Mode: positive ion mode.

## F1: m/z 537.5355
mz:282.2787, i:100, id:C18H36NO+ / mz:281.2947, i:29, id:C18H37N2+ / mz:299.3050, i:22, id:C18H39N2O+ / mz:537.5355, i:7, id:C34H69N2O2+ precursor
Which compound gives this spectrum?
[M+H]+ of C34H68N2O2; probably N-[2-(hexadecanoylamino)ethyl]hexadecanamide, CCCCCCCCCCCCCCCC(=O)NCCNC(=O)CCCCCCCCCCCCCCC or a near isomer. Class: Fatty Acyls. RT = 416 s.
Candidates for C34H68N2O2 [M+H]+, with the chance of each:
N-[2-(hexadecanoylamino)ethyl]hexadecanamide, CCCCCCCCCCCCCCCC(=O)NCCNC(=O)CCCCCCCCCCCCCCC, p=73%
2-hexyl-N-[2-(2-hexyldecanoylamino)ethyl]decanamide, CCCCCCCCC(CCCCCC)C(=O)NCCNC(=O)C(CCCCCC)CCCCCCCC, p=4%
none of these, p=23%

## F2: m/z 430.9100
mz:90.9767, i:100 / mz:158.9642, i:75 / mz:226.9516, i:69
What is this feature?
Likely inorganic or metal-containing ion. RT = 421 s

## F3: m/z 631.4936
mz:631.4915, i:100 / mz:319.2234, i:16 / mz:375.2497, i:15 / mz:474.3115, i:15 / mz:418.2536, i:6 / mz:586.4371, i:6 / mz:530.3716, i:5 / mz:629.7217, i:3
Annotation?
Tentative composition C37H68NaO6+. RT = 419 s

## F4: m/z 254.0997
mz:172.0969, i:100, id:C8H14NO3+ / mz:87.0441, i:66, id:C4H7O2+ / mz:254.0995, i:11, id:C10H17NNaO5+ precursor / mz:194.0789, i:5, id:C8H13NNaO3+ / mz:86.0602, i:3 / mz:186.1127, i:3 / mz:101.0596, i:3
Annotation?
[M+Na]+ of C10H17NO5; best candidate, uncertain: 2-[acetyl(2-acetyloxyethyl)amino]ethyl acetate, CC(=O)OCCN(CCOC(C)=O)C(C)=O. Class: Carboxylic acids and derivatives. RT = 420 s.
Candidates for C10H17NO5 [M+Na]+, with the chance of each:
2-[acetyl(2-acetyloxyethyl)amino]ethyl acetate, CC(=O)OCCN(CCOC(C)=O)C(C)=O, p=65%
none of these, p=35%

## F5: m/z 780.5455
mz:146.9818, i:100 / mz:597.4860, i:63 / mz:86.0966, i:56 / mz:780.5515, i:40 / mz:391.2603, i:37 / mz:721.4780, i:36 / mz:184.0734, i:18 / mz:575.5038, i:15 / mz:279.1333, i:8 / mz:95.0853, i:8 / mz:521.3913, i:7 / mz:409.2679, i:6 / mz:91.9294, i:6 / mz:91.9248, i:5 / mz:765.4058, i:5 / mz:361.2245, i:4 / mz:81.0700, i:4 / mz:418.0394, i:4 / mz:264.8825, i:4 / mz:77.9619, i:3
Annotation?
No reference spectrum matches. Formula: undetermined. By mass alone: 95.0853 C7H11+, 86.0966 C5H12N+. RT = 416 s

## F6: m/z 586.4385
mz:474.3131, i:100, id:C28H45NO3P+ / mz:418.2507, i:48, id:C24H37NO3P+ / mz:530.3755, i:41, id:C32H53NO3P+ / mz:362.1882, i:33, id:C20H29NO3P+ / mz:586.4360, i:17, id:C36H61NO3P+ precursor / mz:306.1243, i:15, id:C16H21NO3P+ / mz:250.0620, i:3
Best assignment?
C36H61NO3P+; most likely C36H60NO3P as [M+H]+. No structure assigned. Class: Benzene and substituted derivatives. RT = 418 s.
Candidates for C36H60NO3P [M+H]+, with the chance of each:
CCCCN(CCCC)P(=O)(Oc1ccc(C(C)(C)C)cc1C(C)(C)C)Oc1ccc(C(C)(C)C)cc1C(C)(C)C (in silico), p=11%
CC(C)(C)c1cc(C(C)(C)C)c(OP(N)(=O)Oc2c(C(C)(C)C)cc(C(C)(C)C)cc2C(C)(C)C)c(C(C)(C)C)c1 (in silico), p=3%
none of these, p=86%

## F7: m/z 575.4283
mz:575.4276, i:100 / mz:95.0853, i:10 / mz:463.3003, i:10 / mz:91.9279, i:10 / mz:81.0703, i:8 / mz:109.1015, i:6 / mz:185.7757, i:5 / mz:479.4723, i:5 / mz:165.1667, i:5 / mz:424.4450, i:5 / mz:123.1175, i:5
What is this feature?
Ion formula C33H60NaO6+; adduct and structure open. Another ion of the same compound would help confirm this. RT = 413 s

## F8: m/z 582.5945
mz:282.2787, i:100, id:C18H36NO+ / mz:281.2943, i:34, id:C18H37N2+ / mz:537.5358, i:31, id:C34H69N2O2+ / mz:299.3052, i:27, id:C18H39N2O+ / mz:503.2547, i:3 / mz:362.0648, i:3 / mz:247.9706, i:3 / mz:260.1507, i:3 / mz:133.9075, i:3 / mz:559.8496, i:2
Best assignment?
Tentatively N-[2-(hexadecanoylamino)ethyl]octadecanamide, CCCCCCCCCCCCCCCCCC(=O)NCCNC(=O)CCCCCCCCCCCCCCC or a related isomer (C36H72N2O2, [M+NH4]+). RT = 421 s.
Candidates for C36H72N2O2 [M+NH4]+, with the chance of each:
N-[2-(hexadecanoylamino)ethyl]octadecanamide, CCCCCCCCCCCCCCCCCC(=O)NCCNC(=O)CCCCCCCCCCCCCCC, p=65%
none of these, p=35%

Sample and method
Organism or sample type: Zea mays, Bacillus subtilis
Instrument: Q-Exactive
Preparation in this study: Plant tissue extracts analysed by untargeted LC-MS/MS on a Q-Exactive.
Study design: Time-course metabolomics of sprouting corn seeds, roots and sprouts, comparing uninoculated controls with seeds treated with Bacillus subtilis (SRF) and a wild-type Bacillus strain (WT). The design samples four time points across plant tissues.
Time: time point T4
Material: root
Title: Corn Time Laps II
Keywords: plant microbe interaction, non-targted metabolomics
